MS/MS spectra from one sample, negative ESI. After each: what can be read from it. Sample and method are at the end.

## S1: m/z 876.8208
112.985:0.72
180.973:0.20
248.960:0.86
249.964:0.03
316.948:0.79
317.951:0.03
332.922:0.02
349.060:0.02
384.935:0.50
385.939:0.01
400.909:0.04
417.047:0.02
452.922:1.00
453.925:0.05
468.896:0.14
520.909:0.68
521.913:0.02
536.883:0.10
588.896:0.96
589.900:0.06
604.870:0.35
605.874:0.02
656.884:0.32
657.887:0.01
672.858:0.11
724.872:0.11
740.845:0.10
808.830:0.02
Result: Probably not a sample metabolite as such: salt cluster ion, C13H13O26Na11K-. Estimated probability 0.57. Energy setting: 10.

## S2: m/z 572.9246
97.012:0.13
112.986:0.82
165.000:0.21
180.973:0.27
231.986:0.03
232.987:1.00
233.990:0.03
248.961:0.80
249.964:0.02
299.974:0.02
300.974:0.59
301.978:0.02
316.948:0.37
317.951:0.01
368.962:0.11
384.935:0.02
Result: Reads as inorganic or metal-containing ion. Estimated probability 0.80. Energy setting: 20.

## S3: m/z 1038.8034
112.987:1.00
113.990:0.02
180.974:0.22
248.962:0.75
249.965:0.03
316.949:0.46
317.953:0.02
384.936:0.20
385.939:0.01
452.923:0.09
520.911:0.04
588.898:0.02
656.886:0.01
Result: Probably not a sample metabolite as such: salt cluster ion, C13H17O32SNa14-. Estimated probability 0.63. Energy setting: 20.

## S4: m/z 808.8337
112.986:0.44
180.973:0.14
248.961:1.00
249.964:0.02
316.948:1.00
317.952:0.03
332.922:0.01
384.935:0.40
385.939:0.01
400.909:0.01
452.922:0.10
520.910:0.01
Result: Probably not a sample metabolite as such: salt cluster ion, C12H12O24Na10K-. Estimated probability 0.84. Energy setting: 25.

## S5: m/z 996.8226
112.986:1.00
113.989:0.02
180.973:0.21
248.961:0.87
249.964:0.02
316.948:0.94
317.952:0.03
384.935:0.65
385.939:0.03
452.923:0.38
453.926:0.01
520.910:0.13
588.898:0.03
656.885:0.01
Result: Probably not a sample metabolite as such: salt cluster ion, C15H11O26F6Na12-. Estimated probability 0.84. Energy setting: 25.

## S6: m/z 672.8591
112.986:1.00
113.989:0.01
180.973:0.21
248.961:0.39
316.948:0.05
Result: Reads as inorganic or metal-containing ion. Estimated probability 0.80. Energy setting: 30.

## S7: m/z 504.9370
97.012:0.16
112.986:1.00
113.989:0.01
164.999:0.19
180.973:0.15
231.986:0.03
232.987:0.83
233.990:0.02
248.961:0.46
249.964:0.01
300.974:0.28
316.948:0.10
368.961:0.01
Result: Probably not a sample metabolite as such: salt cluster ion, C10H10O10F6NaK2-. Estimated probability 0.62. Energy setting: 20.

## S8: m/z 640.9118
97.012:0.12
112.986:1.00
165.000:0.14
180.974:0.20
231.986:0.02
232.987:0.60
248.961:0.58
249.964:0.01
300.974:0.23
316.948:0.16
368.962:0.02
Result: Reads as inorganic or metal-containing ion. Estimated probability 0.80. Energy setting: 25.

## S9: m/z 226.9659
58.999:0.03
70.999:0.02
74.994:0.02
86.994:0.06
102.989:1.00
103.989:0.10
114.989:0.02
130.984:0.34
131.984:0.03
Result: Reads as inorganic or metal-containing ion. Estimated probability 0.80. Energy setting: 50.

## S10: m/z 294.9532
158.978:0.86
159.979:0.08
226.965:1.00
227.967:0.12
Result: Reads as inorganic or metal-containing ion. Estimated probability 0.80. Energy setting: 10.

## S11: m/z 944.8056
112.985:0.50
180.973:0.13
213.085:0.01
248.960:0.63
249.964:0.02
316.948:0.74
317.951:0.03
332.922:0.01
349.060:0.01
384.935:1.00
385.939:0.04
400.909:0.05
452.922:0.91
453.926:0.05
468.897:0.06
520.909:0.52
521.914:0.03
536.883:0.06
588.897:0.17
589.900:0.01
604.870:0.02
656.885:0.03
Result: Probably not a sample metabolite as such: salt cluster ion, C14H10O24F6Na10K-. Estimated probability 0.70. Energy setting: 20.

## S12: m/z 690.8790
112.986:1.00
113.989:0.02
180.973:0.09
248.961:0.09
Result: Reads as inorganic or metal-containing ion. Estimated probability 0.65. Energy setting: 50.

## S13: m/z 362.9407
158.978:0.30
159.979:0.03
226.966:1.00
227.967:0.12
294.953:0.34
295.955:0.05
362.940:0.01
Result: Reads as inorganic or metal-containing ion. Estimated probability 0.65. Energy setting: 10.

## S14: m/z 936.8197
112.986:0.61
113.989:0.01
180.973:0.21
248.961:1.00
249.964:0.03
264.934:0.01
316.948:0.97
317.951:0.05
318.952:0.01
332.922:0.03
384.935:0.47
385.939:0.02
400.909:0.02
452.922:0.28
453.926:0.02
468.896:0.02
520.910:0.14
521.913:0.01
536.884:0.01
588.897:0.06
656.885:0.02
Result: Probably not a sample metabolite as such: salt cluster ion, C13H18O27Na11K2-. Estimated probability 0.53. Energy setting: 10.

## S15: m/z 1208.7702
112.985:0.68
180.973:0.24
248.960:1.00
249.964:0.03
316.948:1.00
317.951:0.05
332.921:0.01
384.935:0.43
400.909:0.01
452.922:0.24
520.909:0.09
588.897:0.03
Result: Probably not a sample metabolite as such: salt cluster ion, C17H22O35Na15K2-. Estimated probability 0.57. Energy setting: 10.

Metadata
Source given for the study: Homo sapiens
Study: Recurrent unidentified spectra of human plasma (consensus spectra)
